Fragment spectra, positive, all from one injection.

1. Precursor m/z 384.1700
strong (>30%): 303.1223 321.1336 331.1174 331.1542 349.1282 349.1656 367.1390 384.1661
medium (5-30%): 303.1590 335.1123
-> Likely metal adduct ion. Estimated probability 0.78. Observed at 4.8 min.

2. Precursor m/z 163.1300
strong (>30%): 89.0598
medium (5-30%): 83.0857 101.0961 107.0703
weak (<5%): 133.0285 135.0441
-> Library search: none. Formula: undetermined. Low-mass fragments fit 89.0598 C4H9O2+. Possible markers: 89.0598 (polyethylene glycol unit). Observed at 4.8 min.

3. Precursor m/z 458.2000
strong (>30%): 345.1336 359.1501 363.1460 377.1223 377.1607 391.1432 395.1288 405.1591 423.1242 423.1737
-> Composition C21H32NO10+; not identified further. Observed at 4.9 min.

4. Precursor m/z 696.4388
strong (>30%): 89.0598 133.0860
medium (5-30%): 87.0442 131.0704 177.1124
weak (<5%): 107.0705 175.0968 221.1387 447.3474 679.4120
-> Likely HO-PEG15-OH, OCCOCCOCCOCCOCCOCCOCCOCCOCCOCCOCCOCCOCCOCCOCCO (C30H62O16, [M+NH4]+). Likely class: Organooxygen compounds. Estimated probability 0.89. Observed at 4.9 min.
Candidates for C30H62O16 [M+NH4]+, with the chance of each: HO-PEG15-OH, OCCOCCOCCOCCOCCOCCOCCOCCOCCOCCOCCOCCOCCOCCOCCO (89%); none of these (11%)
Assigned peaks: 177.1124 C8H17O4+ (*CCOCCOCCOCCO); 133.0860 C6H13O3+ (*CCOCCOCCO); 131.0704 C6H11O3+; 89.0598 C4H9O2+ (*CCOCCO); 87.0442 C4H7O2+

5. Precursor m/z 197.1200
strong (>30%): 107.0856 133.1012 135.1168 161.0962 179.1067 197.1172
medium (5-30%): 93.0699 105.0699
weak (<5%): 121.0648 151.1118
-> Likely formula C11H16O3 ([M+H]+, ion C11H17O3+). Estimated probability 0.86. Observed at 4.9 min.
Candidates for C11H16O3 [M+H]+, with the chance of each: Loliolide, CC1(C)CC(O)CC2(C)OC(=O)C=C12 (29%); none of these (71%)
Assigned peaks: 197.1172 C11H17O3+ precursor; 179.1067 C11H15O2+ (H2O lost); 161.0962 C11H13O+ (2 H2O lost); 151.1118 C10H15O+ (CH2O2 lost); 135.1168 C10H15+ (CH2O3 lost); 133.1012 C10H13+ (CH2O2 + H2O lost); 121.0648 C8H9O+ (C3H8O2 lost); 107.0856 C8H11+ (C3H6O3 lost); 105.0699 C8H9+ (C3H8O3 lost); 93.0699 C7H9+ (C4H8O3 lost)

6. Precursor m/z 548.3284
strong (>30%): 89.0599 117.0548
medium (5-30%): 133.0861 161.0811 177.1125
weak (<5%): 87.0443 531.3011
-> Likely COC(=O)COCCOCCOCCOCCOCCOCCOCCOCCOCCOCCO (C23H46O13, [M+NH4]+). Estimated probability 0.73. Observed at 5.0 min.
Candidates for C23H46O13 [M+NH4]+, with the chance of each: COC(=O)COCCOCCOCCOCCOCCOCCOCCOCCOCCOCCO (73%); O=C(O)CCOCCOCCOCCOCCOCCOCCOCCOCCOCCOCCO (4%); none of these (23%)
Assigned peaks: 177.1125 C8H17O4+ (*CCOCCOCCOCCO); 161.0811 C7H13O4+; 133.0861 C6H13O3+ (*CCOCCOCCO); 117.0548 C5H9O3+; 89.0599 C4H9O2+ (*CCOCCO); 87.0443 C4H7O2+

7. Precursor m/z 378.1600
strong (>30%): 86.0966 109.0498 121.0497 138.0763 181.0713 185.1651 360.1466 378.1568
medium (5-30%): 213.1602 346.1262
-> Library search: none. Formula: undetermined. Low-mass fragments fit 121.0497 C4H9O4+, 109.0498 C3H9O4+, 86.0966 C5H12N+. Possible markers: 86.0966 (leucine or isoleucine immonium). Observed at 5.0 min.

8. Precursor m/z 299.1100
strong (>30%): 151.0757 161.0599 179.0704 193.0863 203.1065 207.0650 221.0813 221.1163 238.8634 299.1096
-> Likely formula C12H20O7 ([M+Na]+, ion C12H20NaO7+). A better scan would help confirm this. Estimated probability 0.92. Observed at 5.0 min.
Candidates for C12H20O7 [M+Na]+, with the chance of each: 3R-[3R-(3R-Hydroxybutyryloxy)-butyryloxy)buteric acid, CC(O)CC(=O)OC(C)CC(=O)OC(C)CC(=O)O (20%); none of these (80%)
Assigned peaks: 299.1096 C12H20NaO7+ precursor; 221.0813 C12H13O4+ (H7NaO3 lost); 207.0650 C11H11O4+ (CH9NaO3 lost); 193.0863 C11H13O3+ (CH7NaO4 lost); 179.0704 C10H11O3+ (C2H9NaO4 lost); 161.0599 C10H9O2+ (C2H11NaO5 lost); 151.0757 C9H11O2+ (C3H9NaO5 lost)

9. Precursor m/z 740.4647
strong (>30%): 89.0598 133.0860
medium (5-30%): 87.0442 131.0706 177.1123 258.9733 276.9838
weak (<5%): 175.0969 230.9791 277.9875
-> Likely HO-PEG16-OH, OCCOCCOCCOCCOCCOCCOCCOCCOCCOCCOCCOCCOCCOCCOCCOCCO (C32H66O17, [M+NH4]+). Likely class: Organooxygen compounds. Estimated probability 0.82. Observed at 5.0 min.
Candidates for C32H66O17 [M+NH4]+, with the chance of each: HO-PEG16-OH, OCCOCCOCCOCCOCCOCCOCCOCCOCCOCCOCCOCCOCCOCCOCCOCCO (82%); none of these (18%)
Assigned peaks: 177.1123 C8H17O4+ (*CCOCCOCCOCCO); 133.0860 C6H13O3+ (*CCOCCOCCO); 131.0706 C6H11O3+; 89.0598 C4H9O2+ (*CCOCCO); 87.0442 C4H7O2+

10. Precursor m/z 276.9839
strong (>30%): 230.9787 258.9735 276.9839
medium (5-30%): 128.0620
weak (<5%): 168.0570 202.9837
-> Likely inorganic or metal-containing ion. Estimated probability 0.80. Observed at 5.0 min.

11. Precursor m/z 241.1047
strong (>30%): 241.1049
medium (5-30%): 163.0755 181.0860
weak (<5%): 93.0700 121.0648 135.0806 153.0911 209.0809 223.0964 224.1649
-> Likely formula C10H18O5 ([M+Na]+, ion C10H18NaO5+). Estimated probability 0.80. Observed at 5.0 min.
Assigned peaks: 241.1049 C10H18NaO5+ precursor; 181.0860 C10H13O3+ (H5NaO2 lost); 163.0755 C10H11O2+ (H7NaO3 lost); 153.0911 C9H13O2+ (CH5NaO3 lost); 135.0806 C9H11O+ (CH7NaO4 lost); 121.0648 C8H9O+ (C2H9NaO4 lost); 93.0700 C7H9+ (C3H9NaO5 lost)

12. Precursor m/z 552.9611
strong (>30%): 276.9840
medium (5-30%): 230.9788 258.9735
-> Likely inorganic or metal-containing ion. Estimated probability 0.80. Observed at 5.0 min.

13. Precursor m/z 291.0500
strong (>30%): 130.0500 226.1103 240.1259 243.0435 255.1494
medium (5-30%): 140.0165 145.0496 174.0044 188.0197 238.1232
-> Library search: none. Formula: undetermined. Low-mass fragments fit 130.0500 C5H8NO3+. Observed at 5.1 min.

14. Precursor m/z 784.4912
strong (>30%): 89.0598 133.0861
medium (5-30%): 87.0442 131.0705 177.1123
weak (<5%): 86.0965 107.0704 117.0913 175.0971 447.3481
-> Likely HO-PEG17-OH, OCCOCCOCCOCCOCCOCCOCCOCCOCCOCCOCCOCCOCCOCCOCCOCCOCCO (C34H70O18, [M+NH4]+). Estimated probability 0.87. Observed at 5.1 min.
Candidates for C34H70O18 [M+NH4]+, with the chance of each: HO-PEG17-OH, OCCOCCOCCOCCOCCOCCOCCOCCOCCOCCOCCOCCOCCOCCOCCOCCOCCO (87%); none of these (13%)
Assigned peaks: 177.1123 C8H17O4+ (*CCOCCOCCOCCO); 133.0861 C6H13O3+ (*CCOCCOCCO); 131.0705 C6H11O3+; 89.0598 C4H9O2+ (*CCOCCO); 87.0442 C4H7O2+

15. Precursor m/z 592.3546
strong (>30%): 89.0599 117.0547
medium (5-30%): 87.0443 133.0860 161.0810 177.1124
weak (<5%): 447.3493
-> Likely COC(=O)COCCOCCOCCOCCOCCOCCOCCOCCOCCOCCOCCO (C25H50O14, [M+NH4]+). Likely class: Carboxylic acids and derivatives. Estimated probability 0.74. Observed at 5.1 min.
Candidates for C25H50O14 [M+NH4]+, with the chance of each: COC(=O)COCCOCCOCCOCCOCCOCCOCCOCCOCCOCCOCCO (74%); none of these (26%)
Assigned peaks: 177.1124 C8H17O4+ (*CCOCCOCCOCCO); 161.0810 C7H13O4+; 133.0860 C6H13O3+ (*CCOCCOCCO); 117.0547 C5H9O3+; 89.0599 C4H9O2+ (*CCOCCO); 87.0443 C4H7O2+

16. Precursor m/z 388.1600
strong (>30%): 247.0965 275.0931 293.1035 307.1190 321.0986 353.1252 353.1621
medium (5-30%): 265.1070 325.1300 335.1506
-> Likely formula C17H22O9 ([M+NH4]+, ion C17H26NO9+). Observed at 5.1 min.

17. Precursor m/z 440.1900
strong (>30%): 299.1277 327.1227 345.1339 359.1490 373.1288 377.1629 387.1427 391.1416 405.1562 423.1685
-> Likely formula C21H26O9 ([M+NH4]+, ion C21H30NO9+). Estimated probability 0.93. Observed at 5.1 min.
Assigned peaks: 373.1288 C20H21O7+ (CH9NO2 lost); 359.1490 C20H23O6+ (CH7NO3 lost); 345.1339 C19H21O6+ (C2H9NO3 lost); 327.1227 C19H19O5+ (C2H11NO4 lost); 299.1277 C18H19O4+ (C3H11NO5 lost)

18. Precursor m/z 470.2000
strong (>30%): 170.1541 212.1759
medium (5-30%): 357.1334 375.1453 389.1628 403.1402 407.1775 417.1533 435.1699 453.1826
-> Composition C20H33NNaO10+; not identified further. Another ion of the same compound would help confirm this. Observed at 5.1 min.

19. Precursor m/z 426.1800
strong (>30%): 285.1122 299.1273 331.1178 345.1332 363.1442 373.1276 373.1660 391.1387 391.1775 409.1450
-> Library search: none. Formula: undetermined. Observed at 5.1 min.

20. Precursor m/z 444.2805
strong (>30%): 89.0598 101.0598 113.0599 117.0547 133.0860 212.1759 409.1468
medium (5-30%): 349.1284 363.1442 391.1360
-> Composition C19H42NO10+; not identified further. A better scan would help confirm this. Observed at 5.2 min.

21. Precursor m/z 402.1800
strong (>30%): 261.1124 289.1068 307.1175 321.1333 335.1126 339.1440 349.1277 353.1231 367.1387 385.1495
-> Probably not a sample metabolite as such: calcium adduct ion, CaC17H32NO7+. Estimated probability 0.85. Observed at 5.2 min.

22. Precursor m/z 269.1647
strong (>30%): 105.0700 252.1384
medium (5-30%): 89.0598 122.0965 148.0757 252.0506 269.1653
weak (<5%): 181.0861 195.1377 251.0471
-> Likely 2-(2-aminoethyl)-N-(2-phenylethyl)benzamide, NCCc1ccccc1C(=O)NCCc1ccccc1 (C17H20N2O, [M+H]+). Estimated probability 0.73. Observed at 5.2 min.
Candidates for C17H20N2O [M+H]+, with the chance of each: 2-(2-aminoethyl)-N-(2-phenylethyl)benzamide, NCCc1ccccc1C(=O)NCCc1ccccc1 (73%); none of these (27%)
Assigned peaks: 269.1653 C17H21N2O+ precursor; 252.1384 C17H18NO+ (NH3 lost); 148.0757 C9H10NO+ (C8H11N lost); 122.0965 C8H12N+ (C9H9NO lost); 105.0700 C8H9+ (*CCc1ccccc1)

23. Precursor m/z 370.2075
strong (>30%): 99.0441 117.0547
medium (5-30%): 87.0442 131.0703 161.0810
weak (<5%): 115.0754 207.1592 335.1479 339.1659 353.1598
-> [M+NH4]+ of C15H28O9; a weak lead is COC(=O)CCOCCOCCOCCOCCOCCC(=O)O or something close to it. Estimated probability 0.51. Observed at 5.2 min.
Candidates for C15H28O9 [M+NH4]+, with the chance of each: COC(=O)CCOCCOCCOCCOCCOCCC(=O)O (36%); COC(=O)CCOCCOCCOCCOCCOCC(=O)OC (16%); none of these (48%)
Assigned peaks: 161.0810 C7H13O4+; 131.0703 C6H11O3+; 117.0547 C5H9O3+; 99.0441 C5H7O2+; 87.0442 C4H7O2+

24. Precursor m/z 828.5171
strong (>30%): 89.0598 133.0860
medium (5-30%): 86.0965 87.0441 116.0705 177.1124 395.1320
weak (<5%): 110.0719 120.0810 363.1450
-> Tentatively OCCOCCOCCOCCOCCOCCOCCOCCOCCOCCOCCOCCOCCOCCOCCOCCOCCOCCO (C36H74O19, [M+NH4]+). Estimated probability 0.67. Observed at 5.2 min.
Candidates for C36H74O19 [M+NH4]+, with the chance of each: OCCOCCOCCOCCOCCOCCOCCOCCOCCOCCOCCOCCOCCOCCOCCOCCOCCOCCO (67%); none of these (33%)
Assigned peaks: 363.1450 C19H23O7+; 177.1124 C8H17O4+; 133.0860 C6H13O3+; 89.0598 C4H9O2+; 87.0441 C4H7O2+

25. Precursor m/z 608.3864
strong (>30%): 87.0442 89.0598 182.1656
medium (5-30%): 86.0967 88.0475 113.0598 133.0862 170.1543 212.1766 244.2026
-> Best ion formula, uncertain: C26H58NO14+. A better scan would help confirm this. Estimated probability 0.72. Observed at 5.2 min.
Assigned peaks: 170.1543 C10H20NO+; 133.0862 C6H13O3+; 113.0598 C6H9O2+; 89.0598 C4H9O2+; 87.0442 C4H7O2+

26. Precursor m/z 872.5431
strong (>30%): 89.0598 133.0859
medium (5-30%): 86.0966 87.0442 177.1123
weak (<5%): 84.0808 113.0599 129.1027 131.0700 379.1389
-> Likely OCCOCCOCCOCCOCCOCCOCCOCCOCCOCCOCCOCCOCCOCCOCCOCCOCCOCCOCCO (C38H78O20, [M+NH4]+). Estimated probability 0.72. Observed at 5.3 min.
Candidates for C38H78O20 [M+NH4]+, with the chance of each: OCCOCCOCCOCCOCCOCCOCCOCCOCCOCCOCCOCCOCCOCCOCCOCCOCCOCCOCCO (72%); none of these (28%)
Assigned peaks: 177.1123 C8H17O4+ (*CCOCCOCCOCCO); 133.0859 C6H13O3+ (*CCOCCOCCO); 131.0700 C6H11O3+; 89.0598 C4H9O2+ (*CCOCCO); 87.0442 C4H7O2+

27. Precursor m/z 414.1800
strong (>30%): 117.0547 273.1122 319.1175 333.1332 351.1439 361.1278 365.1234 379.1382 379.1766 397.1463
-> Likely metal adduct ion. Estimated probability 0.67. Observed at 5.3 min.

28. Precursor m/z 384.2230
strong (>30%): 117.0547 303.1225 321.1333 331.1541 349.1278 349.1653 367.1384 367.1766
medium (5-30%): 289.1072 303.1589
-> Likely formula C16H30O9 ([M+NH4]+, ion C16H34NO9+). Some main peaks are unassigned, so the spectrum may be mixed. Observed at 5.3 min.

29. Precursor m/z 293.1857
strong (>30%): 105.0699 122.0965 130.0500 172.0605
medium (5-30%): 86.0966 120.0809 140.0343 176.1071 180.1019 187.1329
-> Composition C16H25N2O3+; not identified further. Likely class: Carboxylic acids and derivatives. Estimated probability 0.97. Observed at 5.4 min.
Assigned peaks: 187.1329 C10H19O3+ (C6H6N2 lost); 180.1019 C10H14NO2+ (C6H11NO lost); 176.1071 C11H14NO+ (C5H11NO2 lost); 140.0343 C6H6NO3+ (C10H19N lost); 130.0500 C5H8NO3+ (C11H17N lost); 122.0965 C8H12N+ (C8H13NO3 lost); 120.0809 C8H10N+ (C8H15NO3 lost); 105.0699 C8H9+ (C8H16N2O3 lost); 86.0966 C5H12N+

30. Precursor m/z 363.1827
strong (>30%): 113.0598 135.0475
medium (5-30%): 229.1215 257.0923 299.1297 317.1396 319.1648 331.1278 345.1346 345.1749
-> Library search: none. Formula: undetermined. Low-mass fragments fit 113.0598 C6H9O2+. Observed at 5.4 min.

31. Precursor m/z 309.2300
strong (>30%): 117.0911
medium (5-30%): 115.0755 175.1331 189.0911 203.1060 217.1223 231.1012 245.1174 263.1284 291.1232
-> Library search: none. Formula: undetermined. Low-mass fragments fit 117.0911 C6H13O2+. Observed at 5.4 min.

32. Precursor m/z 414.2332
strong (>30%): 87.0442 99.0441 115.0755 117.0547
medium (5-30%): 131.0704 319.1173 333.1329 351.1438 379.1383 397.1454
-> Likely formula C17H32O10 ([M+NH4]+, ion C17H36NO10+). A better scan would help confirm this. Estimated probability 0.83. Observed at 5.4 min.
Assigned peaks: 131.0704 C6H11O3+; 117.0547 C5H9O3+; 115.0755 C6H11O2+; 99.0441 C5H7O2+; 87.0442 C4H7O2+

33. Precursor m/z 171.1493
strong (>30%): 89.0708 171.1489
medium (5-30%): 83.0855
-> Likely formula C9H18N2O ([M+H]+, ion C9H19N2O+). Estimated probability 0.93. Observed at 5.5 min.
Candidates for C9H18N2O [M+H]+, with the chance of each: 2-amino-N-cyclohexylpropanamide, CC(N)C(=O)NC1CCCCC1 (8%); 2-(methylamino)-N-(1-methylcyclopentyl)acetamide, CNCC(=O)NC1(C)CCCC1 (4%); 1-Cyclohexyl-3-ethylurea, CCNC(=O)NC1CCCCC1 (4%); none of these (84%)
Assigned peaks: 171.1489 C9H19N2O+ precursor; 89.0708 C3H9N2O+ (C6H10 lost); 83.0855 C6H11+ (C3H8N2O lost)

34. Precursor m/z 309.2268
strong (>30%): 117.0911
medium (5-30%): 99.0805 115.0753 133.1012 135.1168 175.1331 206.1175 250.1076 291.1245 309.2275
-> Likely formula C15H32O6 ([M+H]+, ion C15H33O6+). A better scan would help confirm this. Estimated probability 0.89. Observed at 5.5 min.
Assigned peaks: 309.2275 C15H33O6+ precursor; 175.1331 C9H19O3+ (C6H14O3 lost); 135.1168 C10H15+ (C5H18O6 lost); 133.1012 C10H13+ (C5H20O6 lost); 117.0911 C6H13O2+ (C9H20O4 lost); 115.0753 C6H11O2+ (C9H22O4 lost); 99.0805 C6H11O+

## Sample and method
Source given for the study: environmental samples
Acquired on: Q Exactive
Material: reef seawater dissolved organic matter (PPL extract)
Setting: coral reef, Moorea
Extract: solid-phase extraction (PPL)
Study: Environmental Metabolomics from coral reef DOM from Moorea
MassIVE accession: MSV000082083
